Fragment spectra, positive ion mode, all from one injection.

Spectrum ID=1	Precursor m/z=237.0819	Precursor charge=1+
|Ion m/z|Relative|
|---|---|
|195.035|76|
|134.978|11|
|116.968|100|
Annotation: Reads as calcium adduct ion (CaC8H21O3S+). Estimated probability 0.93. It comes off at 6.5 min.

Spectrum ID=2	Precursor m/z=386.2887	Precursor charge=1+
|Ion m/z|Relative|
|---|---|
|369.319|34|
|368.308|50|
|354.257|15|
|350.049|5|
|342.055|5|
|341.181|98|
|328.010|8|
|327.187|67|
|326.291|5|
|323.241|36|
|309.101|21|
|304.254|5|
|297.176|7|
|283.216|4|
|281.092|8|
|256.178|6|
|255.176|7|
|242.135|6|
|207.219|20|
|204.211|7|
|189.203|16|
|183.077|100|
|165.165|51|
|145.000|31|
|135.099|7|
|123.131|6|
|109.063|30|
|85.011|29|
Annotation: Best ion formula, uncertain: C21H40NO5+. A better scan would help confirm this. Much of the strong signal is not assigned to this ion. It comes off at 6.1 min.

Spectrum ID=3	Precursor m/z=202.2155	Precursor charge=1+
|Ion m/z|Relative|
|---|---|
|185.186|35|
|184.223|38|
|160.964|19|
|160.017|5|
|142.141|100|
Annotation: Best ion formula, uncertain: C12H28NO+. A better scan would help confirm this. Much of the strong signal is not assigned to this ion. It comes off at 6.1 min.

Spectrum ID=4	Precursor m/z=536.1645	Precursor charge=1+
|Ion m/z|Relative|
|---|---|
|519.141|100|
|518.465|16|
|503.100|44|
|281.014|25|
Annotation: Reads as siloxane background ion. A better scan would help confirm this. Estimated probability 0.93. It comes off at 6.7 min.

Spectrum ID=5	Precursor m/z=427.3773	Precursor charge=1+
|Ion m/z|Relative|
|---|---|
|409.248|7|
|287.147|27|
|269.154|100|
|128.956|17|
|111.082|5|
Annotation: The ion is C26H51O4+. A better scan would help confirm this. Much of the strong signal is not assigned to this ion. It comes off at 6.8 min.

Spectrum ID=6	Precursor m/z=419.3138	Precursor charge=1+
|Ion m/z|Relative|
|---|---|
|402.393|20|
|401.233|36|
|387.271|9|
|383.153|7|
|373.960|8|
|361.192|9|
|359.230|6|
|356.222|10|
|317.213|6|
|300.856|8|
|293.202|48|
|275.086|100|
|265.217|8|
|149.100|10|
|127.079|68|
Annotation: Best ion formula, uncertain: C26H43O4+. A better scan would help confirm this. Much of the strong signal is not assigned to this ion. It comes off at 6.3 min.

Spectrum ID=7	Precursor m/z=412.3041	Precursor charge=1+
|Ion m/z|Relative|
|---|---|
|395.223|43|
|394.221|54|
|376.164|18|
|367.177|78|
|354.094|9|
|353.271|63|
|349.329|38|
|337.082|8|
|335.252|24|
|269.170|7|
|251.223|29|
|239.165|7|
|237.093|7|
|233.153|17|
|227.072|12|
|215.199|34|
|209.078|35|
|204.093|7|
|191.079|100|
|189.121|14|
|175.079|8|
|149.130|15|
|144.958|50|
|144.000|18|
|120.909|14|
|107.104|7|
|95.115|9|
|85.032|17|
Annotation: Best ion formula, uncertain: C23H42NO5+. A better scan would help confirm this. It comes off at 7.3 min.

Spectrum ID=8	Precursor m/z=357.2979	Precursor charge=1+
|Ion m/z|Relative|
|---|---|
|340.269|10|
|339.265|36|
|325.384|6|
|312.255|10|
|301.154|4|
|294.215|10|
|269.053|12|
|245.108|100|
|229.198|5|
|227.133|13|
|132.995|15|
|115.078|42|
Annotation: Best ion formula, uncertain: C21H41O4+. A better scan would help confirm this. Much of the strong signal is not assigned to this ion. It comes off at 6.9 min.

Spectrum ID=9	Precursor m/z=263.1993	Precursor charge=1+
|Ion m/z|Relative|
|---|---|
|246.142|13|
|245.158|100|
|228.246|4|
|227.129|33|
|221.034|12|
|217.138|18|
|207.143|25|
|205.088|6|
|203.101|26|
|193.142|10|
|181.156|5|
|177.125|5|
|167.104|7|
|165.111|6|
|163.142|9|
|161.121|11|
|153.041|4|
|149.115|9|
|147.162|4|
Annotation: The ion is C17H27O2+. A better scan would help confirm this. Much of the strong signal is not assigned to this ion. It comes off at 6.9 min.

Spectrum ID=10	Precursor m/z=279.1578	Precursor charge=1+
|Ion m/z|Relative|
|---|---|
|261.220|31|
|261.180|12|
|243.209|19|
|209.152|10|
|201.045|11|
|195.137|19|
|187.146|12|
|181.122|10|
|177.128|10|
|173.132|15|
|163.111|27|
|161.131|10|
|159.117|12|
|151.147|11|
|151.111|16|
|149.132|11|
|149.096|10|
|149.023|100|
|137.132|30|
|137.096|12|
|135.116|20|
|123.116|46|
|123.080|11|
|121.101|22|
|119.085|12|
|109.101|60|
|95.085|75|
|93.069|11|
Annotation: Likely formula C16H22O4 ([M+H]+, ion C16H23O4+). Likely class: Benzene and substituted derivatives. Estimated probability 0.94. It comes off at 6.4 min.
Possible structures for C16H22O4 [M+H]+ (probability): Dibutyl phthalate, CCCCOC(=O)c1ccccc1C(=O)OCCCC 0.30 | Diisobutyl phthalate, CC(C)COC(=O)c1ccccc1C(=O)OCC(C)C 0.10 | MEHP, CCCCC(CC)COC(=O)c1ccccc1C(=O)O 0.04 | not listed 0.56
Peaks: 93.069: C7H9+ | 95.085: C7H11+ | 109.101: C8H13+ | 119.085: C9H11+ | 121.101: C9H13+ | 123.080: C8H11O+ | 123.116: C9H15+ | 135.116: C10H15+ | 137.096: C9H13O+ | 137.132: C10H17+ | 149.023: C8H5O3+ | 149.096: C10H13O+ | 149.132: C11H17+ | 151.111: C10H15O+ | 151.147: C11H19+ | 159.117: C12H15+ | 161.131: C12H17+ | 163.111: C11H15O+ | 173.132: C13H17+ | 177.128: C12H17O+ | 181.122: C11H17O2+ (C5H6O2 lost) | 195.137: C12H19O2+ (C4H4O2 lost) | 209.152: C13H21O2+ (C3H2O2 lost)

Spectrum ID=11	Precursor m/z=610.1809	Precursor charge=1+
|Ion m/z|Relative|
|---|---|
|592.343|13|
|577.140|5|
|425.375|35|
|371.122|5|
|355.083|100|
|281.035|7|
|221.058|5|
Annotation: Reads as siloxane background ion. A better scan would help confirm this. Estimated probability 0.93. It comes off at 5.8 min.

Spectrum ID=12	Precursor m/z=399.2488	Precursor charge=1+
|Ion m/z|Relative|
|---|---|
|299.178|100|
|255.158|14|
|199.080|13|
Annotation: The ion is C18H40O7P+. A better scan would help confirm this. It comes off at 5.5 min.

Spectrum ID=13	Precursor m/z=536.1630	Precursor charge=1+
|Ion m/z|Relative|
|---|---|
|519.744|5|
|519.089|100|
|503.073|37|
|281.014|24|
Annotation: Reads as siloxane background ion. A better scan would help confirm this. Estimated probability 0.93. It comes off at 5.6 min.

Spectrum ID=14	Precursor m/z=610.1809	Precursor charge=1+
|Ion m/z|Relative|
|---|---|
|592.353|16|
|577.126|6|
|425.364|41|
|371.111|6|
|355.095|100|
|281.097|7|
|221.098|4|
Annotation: Reads as siloxane background ion. A better scan would help confirm this. Estimated probability 0.93. It comes off at 6.8 min.

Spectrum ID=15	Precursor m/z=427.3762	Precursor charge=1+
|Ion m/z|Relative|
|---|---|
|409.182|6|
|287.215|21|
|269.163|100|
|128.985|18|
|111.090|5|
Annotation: The ion is C26H51O4+. A better scan would help confirm this. Much of the strong signal is not assigned to this ion. It comes off at 5.7 min.

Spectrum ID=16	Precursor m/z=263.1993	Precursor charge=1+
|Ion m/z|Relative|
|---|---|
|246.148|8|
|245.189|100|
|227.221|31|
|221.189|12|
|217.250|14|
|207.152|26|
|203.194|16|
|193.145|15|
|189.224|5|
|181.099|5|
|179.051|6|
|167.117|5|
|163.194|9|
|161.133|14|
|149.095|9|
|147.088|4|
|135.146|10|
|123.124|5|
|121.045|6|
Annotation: The ion is C17H27O2+. It comes off at 5.8 min.

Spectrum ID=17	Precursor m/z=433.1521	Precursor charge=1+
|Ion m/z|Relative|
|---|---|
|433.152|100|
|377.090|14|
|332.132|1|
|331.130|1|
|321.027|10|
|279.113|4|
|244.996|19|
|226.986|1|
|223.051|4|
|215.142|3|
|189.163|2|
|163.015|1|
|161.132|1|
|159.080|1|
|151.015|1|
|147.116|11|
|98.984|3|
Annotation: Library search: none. No formula scored well. Losses from the precursor: C4H8 to 377.090. Fragments with one fitting formula: 161.132 C12H17+, 147.116 C11H15+. It comes off at 7.3 min.

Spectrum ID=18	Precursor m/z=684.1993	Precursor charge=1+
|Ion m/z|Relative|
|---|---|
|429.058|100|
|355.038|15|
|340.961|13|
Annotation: Reads as siloxane background ion. A better scan would help confirm this. Estimated probability 0.93. It comes off at 6.4 min.

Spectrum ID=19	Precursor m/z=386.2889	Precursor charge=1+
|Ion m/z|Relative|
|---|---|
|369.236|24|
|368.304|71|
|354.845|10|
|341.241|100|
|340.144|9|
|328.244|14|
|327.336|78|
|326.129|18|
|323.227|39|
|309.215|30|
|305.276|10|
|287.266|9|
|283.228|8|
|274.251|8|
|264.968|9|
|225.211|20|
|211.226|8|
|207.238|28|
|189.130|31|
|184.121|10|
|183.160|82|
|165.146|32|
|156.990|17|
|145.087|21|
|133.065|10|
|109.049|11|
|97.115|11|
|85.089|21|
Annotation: Best ion formula, uncertain: C21H40NO5+. A better scan would help confirm this. Much of the strong signal is not assigned to this ion. It comes off at 7.1 min.

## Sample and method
Source: Mus musculus
Mass spectrometer: LTQ Orbitrap Velos
Time: 4 days
Method: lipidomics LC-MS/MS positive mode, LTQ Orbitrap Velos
Material: lung
Treatment: mock infection (PBS)
Study: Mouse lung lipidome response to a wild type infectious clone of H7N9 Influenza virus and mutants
